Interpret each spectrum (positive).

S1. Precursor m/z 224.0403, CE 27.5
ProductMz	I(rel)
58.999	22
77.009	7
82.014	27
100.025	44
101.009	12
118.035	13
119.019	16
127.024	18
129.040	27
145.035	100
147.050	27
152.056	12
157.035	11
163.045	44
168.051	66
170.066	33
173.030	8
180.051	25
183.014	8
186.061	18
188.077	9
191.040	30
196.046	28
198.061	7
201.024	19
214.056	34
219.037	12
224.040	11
Neutral losses: CO to 196.046, CO2 to 180.051.

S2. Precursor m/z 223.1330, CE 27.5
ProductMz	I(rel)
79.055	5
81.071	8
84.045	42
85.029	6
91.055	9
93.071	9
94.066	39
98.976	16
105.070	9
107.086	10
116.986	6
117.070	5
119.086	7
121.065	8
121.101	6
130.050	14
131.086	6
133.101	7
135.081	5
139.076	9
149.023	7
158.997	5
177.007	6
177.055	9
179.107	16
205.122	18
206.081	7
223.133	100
Composition C13H19O3+; not identified further.

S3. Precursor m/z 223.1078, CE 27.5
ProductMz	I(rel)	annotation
81.071	7	C6H9+
84.045	95	C4H6NO+
85.029	5	C4H5O2+
91.055	8	C7H7+
93.070	6	C7H9+
94.066	100	C6H8N+
95.050	5	C6H7O+
95.086	6	C7H11+
98.976	12
105.070	5	C8H9+
107.086	5	C8H11+
116.986	5
120.045	4	C7H6NO+
121.065	7	C8H9O+
121.101	5	C9H13+
130.050	38	C5H8NO3+
133.102	4	C10H13+
139.075	5	C8H11O2+
149.024	7	C8H5O3+
158.997	4
164.034	4	C8H6NO3+
177.055	7	C10H9O3+
179.071	7	C10H11O3+
179.107	8
205.122	8
206.081	17	C11H12NO3+
[M+H]+ of C11H14N2O3; best candidate, uncertain: H-glu(anilide)-oh, NC(CCC(=O)Nc1ccccc1)C(=O)O.
Structure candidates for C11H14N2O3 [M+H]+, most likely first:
- H-glu(anilide)-oh, NC(CCC(=O)Nc1ccccc1)C(=O)O 60%
- something else 40%

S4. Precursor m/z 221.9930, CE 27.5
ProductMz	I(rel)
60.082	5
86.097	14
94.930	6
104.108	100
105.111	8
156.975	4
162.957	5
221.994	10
Unassigned.

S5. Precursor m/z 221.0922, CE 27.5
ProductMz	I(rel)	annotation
94.066	4	C6H8N+
130.065	72	C9H8N+
132.045	41	C8H6NO+
157.076	35	C10H9N2+
158.060	78	C10H8NO+
175.087	100	C10H11N2O+
203.082	13	C11H11N2O2+
221.093	19	C11H13N2O3+ precursor
[M+H]+ of C11H12N2O3; best candidate, uncertain: Oxindolylalanine, NC(CC1C(=O)Nc2ccccc21)C(=O)O. Likely class: Indoles and derivatives.
Structure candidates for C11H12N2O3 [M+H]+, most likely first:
- Oxindolylalanine, NC(CC1C(=O)Nc2ccccc21)C(=O)O 64%
- O=C(O)C1CC2c3ccccc3NOC2N1 4%
- 2-(3-amino-2-oxo-3,4-dihydro-1H-quinolin-4-yl)acetic acid, NC1C(=O)Nc2ccccc2C1CC(=O)O 4%
- O=C(O)C1CC2(O)c3ccccc3NC2N1 3%
- something else 25%

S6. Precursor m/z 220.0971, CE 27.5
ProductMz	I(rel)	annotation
60.045	36	C2H6NO+
70.030	12	C3H4NO+
88.040	11	C3H6NO2+
91.055	27	C7H7+
102.055	100	C4H8NO2+
118.066	19	C8H8N+
145.065	6	C10H9O+
146.060	60	C9H8NO+
160.076	6	C10H10NO+
205.159	5
220.097	5	C12H14NO3+ precursor
Ion formula probably C12H14NO3+.

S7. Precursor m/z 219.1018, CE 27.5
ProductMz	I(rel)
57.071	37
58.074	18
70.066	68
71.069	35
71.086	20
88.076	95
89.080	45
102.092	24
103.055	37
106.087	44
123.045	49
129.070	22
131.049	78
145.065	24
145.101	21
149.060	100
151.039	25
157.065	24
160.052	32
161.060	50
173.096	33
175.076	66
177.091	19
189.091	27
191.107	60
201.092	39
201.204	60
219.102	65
Neutral losses: H2O to 201.092, CO to 191.107, CH2O to 189.091, CH2O2 to 173.096. Low-mass fragments fit 145.101 C11H13+, 129.070 C10H9+, 123.045 C7H7O2+, 103.055 C8H7+, 102.092 C5H12NO+, 88.076 C4H10NO+.

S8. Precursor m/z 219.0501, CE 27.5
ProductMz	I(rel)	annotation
55.019	6	C3H3O+
61.029	24	C2H5O2+
71.014	43	C3H3O2+
75.045	55	C3H7O2+
87.045	19	C4H7O2+
89.024	9	C3H5O3+
103.039	64	C4H7O3+
131.034	14	C5H7O4+
159.029	100	C6H7O5+
187.023	8	C7H7O6+
203.143	4
219.050	9	C8H11O7+ precursor
Ion C8H11O7+, likely [M+H]+ of C8H10O7; structure open.

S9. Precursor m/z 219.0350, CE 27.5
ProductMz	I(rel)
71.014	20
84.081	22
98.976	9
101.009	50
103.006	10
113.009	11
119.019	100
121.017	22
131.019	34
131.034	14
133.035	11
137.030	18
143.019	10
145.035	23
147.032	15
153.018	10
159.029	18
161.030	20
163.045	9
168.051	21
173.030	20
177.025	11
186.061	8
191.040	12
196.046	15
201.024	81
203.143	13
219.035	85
Neutral losses: H2O to 201.024, CO to 191.040, CH2O2 to 173.030, C2H2O3 to 145.035.

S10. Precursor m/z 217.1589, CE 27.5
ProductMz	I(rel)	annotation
55.055	44	C4H7+
67.055	18	C5H7+
79.055	16	C6H7+
81.071	21	C6H9+
83.050	55	C5H7O+
91.055	20	C7H7+
93.071	32	C7H9+
95.050	48	C6H7O+
95.086	29	C7H11+
101.060	18
105.070	56	C8H9+
107.086	31	C8H11+
109.065	16	C7H9O+
109.102	19	C8H13+
111.045	79
119.086	45	C9H11+
121.102	81	C9H13+
123.081	17	C8H11O+
133.101	33	C10H13+
143.086	18	C11H11+
147.117	14	C11H15+
155.070	98
157.102	23	C12H13+
159.117	16	C12H15+
161.096	26	C11H13O+
173.081	49
199.148	41	C15H19+
217.159	100	C15H21O+ precursor
Composition C15H21O+; not identified further.

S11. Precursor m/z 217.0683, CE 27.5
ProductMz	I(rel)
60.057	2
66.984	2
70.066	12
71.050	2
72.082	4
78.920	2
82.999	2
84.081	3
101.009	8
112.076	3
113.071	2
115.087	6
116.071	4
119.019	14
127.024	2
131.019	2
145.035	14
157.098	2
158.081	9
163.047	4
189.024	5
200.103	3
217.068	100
Low-mass fragments fit 113.071 C5H9N2O+, 71.050 C4H7O+.

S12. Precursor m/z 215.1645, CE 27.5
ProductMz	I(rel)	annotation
55.055	28	C4H7+
67.055	32	C5H7+
69.071	34	C5H9+
71.050	15	C4H7O+
74.097	22
79.055	23	C6H7+
81.071	55	C6H9+
83.086	17	C6H11+
91.055	22	C7H7+
93.070	20	C7H9+
95.086	100	C7H11+
97.065	17	C6H9O+
105.070	31	C8H9+
107.086	16	C8H11+
117.070	16	C9H9+
119.086	33	C9H11+
121.101	13	C9H13+
126.092	21
128.144	19
131.086	15	C10H11+
132.958	68
133.101	30	C10H13+
145.102	12	C11H13+
150.969	72
161.133	51	C12H17+
179.143	24	C12H19O+
191.972	23
198.113	17
Ion C12H23O3+, likely [M+H]+ of C12H22O3; structure open.

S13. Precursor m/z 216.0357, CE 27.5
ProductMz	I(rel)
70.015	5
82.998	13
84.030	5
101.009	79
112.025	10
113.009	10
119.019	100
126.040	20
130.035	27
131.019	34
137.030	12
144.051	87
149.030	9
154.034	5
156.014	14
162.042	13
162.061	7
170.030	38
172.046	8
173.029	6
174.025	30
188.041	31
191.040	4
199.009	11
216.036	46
Reads as magnesium adduct ion (MgC6H10NO6+).

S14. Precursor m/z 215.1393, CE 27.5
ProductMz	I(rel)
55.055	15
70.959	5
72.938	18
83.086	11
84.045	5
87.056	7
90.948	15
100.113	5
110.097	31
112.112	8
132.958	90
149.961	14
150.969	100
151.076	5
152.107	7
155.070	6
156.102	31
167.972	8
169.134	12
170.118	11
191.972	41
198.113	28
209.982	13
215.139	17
Neutral losses: NH3 to 198.113, CH3NO to 170.118, CH2O2 to 169.134. Low-mass fragments fit 170.118 C9H16NO2+, 169.134 C9H17N2O+, 156.102 C8H14NO2+, 155.070 C8H11O3+, 152.107 C9H14NO+, 112.112 C7H14N+, 110.097 C7H12N+, 100.113 C6H14N+, 87.056 C3H7N2O+.

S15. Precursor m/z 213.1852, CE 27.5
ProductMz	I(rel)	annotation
55.055	49	C4H7+
57.071	11
67.055	33	C5H7+
69.071	100	C5H9+
71.050	22	C4H7O+
79.055	18	C6H7+
81.071	69	C6H9+
83.050	10	C5H7O+
83.086	25	C6H11+
85.066	37	C5H9O+
93.071	41	C7H9+
95.086	91	C7H11+
97.102	21	C7H13+
99.081	27	C6H11O+
107.086	57	C8H11+
109.102	46	C8H13+
111.117	10	C8H15+
113.097	11	C7H13O+
121.102	80
123.117	14	C9H15+
135.117	40	C10H15+
137.133	30	C10H17+
139.112	12	C9H15O+
167.071	14
167.086	10
177.164	74	C13H21+
195.081	15
195.175	18	C13H23O+
Ion C13H25O2+, likely [M+H]+ of C13H24O2; structure open.

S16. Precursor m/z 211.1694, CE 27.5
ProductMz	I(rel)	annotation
55.055	17	C4H7+
57.071	5	C4H9+
67.055	29	C5H7+
69.034	11	C4H5O+
69.071	18	C5H9+
79.055	5	C6H7+
81.071	31	C6H9+
83.050	15	C5H7O+
83.086	8	C6H11+
91.055	6	C7H7+
93.071	14	C7H9+
95.086	38	C7H11+
105.070	8	C8H9+
107.086	25	C8H11+
109.065	12	C7H9O+
109.102	100	C8H13+
119.086	23
121.102	11	C9H13+
123.081	16	C8H11O+
123.117	10	C9H15+
133.101	19	C10H13+
135.117	61	C10H15+
137.096	16	C9H13O+
149.132	6	C11H17+
151.112	9	C10H15O+
151.148	13	C11H19+
175.148	19	C13H19+
193.159	17	C13H21O+
Ion C13H23O2+, likely [M+H]+ of C13H22O2; structure open.

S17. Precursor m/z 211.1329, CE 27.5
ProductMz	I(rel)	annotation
55.019	12	C3H3O+
55.055	18	C4H7+
67.055	55	C5H7+
69.071	26	C5H9+
79.055	36	C6H7+
81.034	14	C5H5O+
81.071	100	C6H9+
83.050	18	C5H7O+
91.055	67	C7H7+
93.070	26	C7H9+
95.050	18	C6H7O+
95.086	23	C7H11+
97.065	18	C6H9O+
105.070	58	C8H9+
107.086	13	C8H11+
109.065	18	C7H9O+
119.086	42	C9H11+
121.101	24	C9H13+
123.117	28	C9H15+
129.070	16	C10H9+
131.086	17	C10H11+
133.101	39	C10H13+
147.117	86	C11H15+
157.101	21	C12H13+
165.128	24	C11H17O+
175.112	27	C12H15O+
193.123	19	C12H17O2+
211.133	18	C12H19O3+ precursor
A weak lead: FA 12:2;O2, C12H20O4, [M+H-H2O]+.

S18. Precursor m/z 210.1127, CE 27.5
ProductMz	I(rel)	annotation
91.055	8	C7H7+
93.071	5	C7H9+
95.013	20	C5H3O2+
103.055	9	C8H7+
105.070	9	C8H9+
118.066	6	C8H8N+
119.073	6
120.081	10	C8H10N+
121.065	35	C8H9O+
129.070	7	C10H9+
146.097	7	C10H12N+
164.070	7	C9H10NO2+
164.107	100	C10H14NO+
210.113	16	C11H16NO3+ precursor
[M+H]+ of C11H15NO3; best candidate, uncertain: 2-(2-hydroxyethylamino)-3-phenylpropanoic acid, O=C(O)C(Cc1ccccc1)NCCO. Likely class: Carboxylic acids and derivatives.
Structure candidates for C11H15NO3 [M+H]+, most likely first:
- 2-(2-hydroxyethylamino)-3-phenylpropanoic acid, O=C(O)C(Cc1ccccc1)NCCO 61%
- something else 39%

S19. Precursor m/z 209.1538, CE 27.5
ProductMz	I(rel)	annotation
55.019	20	C3H3O+
55.055	25	C4H7+
79.055	18	C6H7+
81.071	19	C6H9+
83.050	31	C5H7O+
91.055	56	C7H7+
93.034	25	C6H5O+
93.071	28	C7H9+
95.050	25	C6H7O+
95.086	18	C7H11+
97.065	18	C6H9O+
103.055	20	C8H7+
106.042	70	C7H6O+•
107.086	24	C8H11+
109.065	100	C7H9O+
109.102	17	C8H13+
121.065	72	C8H9O+
121.101	21	C9H13+
125.060	17	C7H9O2+
133.101	24	C10H13+
135.081	30	C9H11O+
149.060	85
151.112	40	C10H15O+
153.091	19	C9H13O2+
177.055	42
181.086	18
191.143	33	C13H19O+
209.154	27	C13H21O2+ precursor
Ion C13H21O2+, likely [M+H]+ of C13H20O2; structure open.
Structure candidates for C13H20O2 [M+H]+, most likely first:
- CC(=O)C=CC12OC1(C)CCCC2(C)C 10%
- hydroxy-beta-ionone, CC(=O)C=CC1=C(C)CC(O)CC1(C)C 6%
- something else 84%

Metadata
Source given for the study: Saraca dives
Acquired on: Q Exactive
Data set: Reference metabolome of Saraca dives, several tissues, redundant spectra removed
